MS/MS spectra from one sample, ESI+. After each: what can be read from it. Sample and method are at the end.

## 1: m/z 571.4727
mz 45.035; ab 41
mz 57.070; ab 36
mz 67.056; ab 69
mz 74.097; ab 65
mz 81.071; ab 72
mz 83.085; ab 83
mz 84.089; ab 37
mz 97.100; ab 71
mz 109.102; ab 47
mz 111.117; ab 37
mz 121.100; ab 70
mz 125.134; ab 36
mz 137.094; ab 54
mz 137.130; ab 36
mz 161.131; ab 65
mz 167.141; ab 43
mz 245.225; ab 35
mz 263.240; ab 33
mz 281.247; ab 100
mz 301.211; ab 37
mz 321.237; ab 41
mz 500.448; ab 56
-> Low-mass fragments fit 111.117 C8H15+, 109.102 C8H13+, 97.100 C7H13+, 83.085 C6H11+, 81.071 C6H9+, 74.097 C4H12N+, 57.070 C4H9+.

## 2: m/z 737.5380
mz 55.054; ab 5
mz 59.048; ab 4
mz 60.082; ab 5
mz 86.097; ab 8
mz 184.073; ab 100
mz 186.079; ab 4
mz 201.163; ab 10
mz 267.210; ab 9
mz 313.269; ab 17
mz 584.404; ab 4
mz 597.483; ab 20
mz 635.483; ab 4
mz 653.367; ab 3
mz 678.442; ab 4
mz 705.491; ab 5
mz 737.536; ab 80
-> Low-mass fragments fit 86.097 C5H12N+, 60.082 C3H10N+, 55.054 C4H7+.

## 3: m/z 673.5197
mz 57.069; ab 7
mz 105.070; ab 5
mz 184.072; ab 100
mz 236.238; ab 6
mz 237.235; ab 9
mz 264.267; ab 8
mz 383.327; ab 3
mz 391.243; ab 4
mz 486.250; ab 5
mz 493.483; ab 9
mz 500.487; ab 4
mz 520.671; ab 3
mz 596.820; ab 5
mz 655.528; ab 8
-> Low-mass fragments fit 105.070 C8H9+, 57.069 C4H9+.

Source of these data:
Sample origin: Homo sapiens
Acquired on: 6545 Q-TOF LC/MS
Title: Metabolomics Workbench ST001753 - GNPS Modifying Chromatography Conditions for Improved Unknown Feature Identification in Untargeted Metabolomics
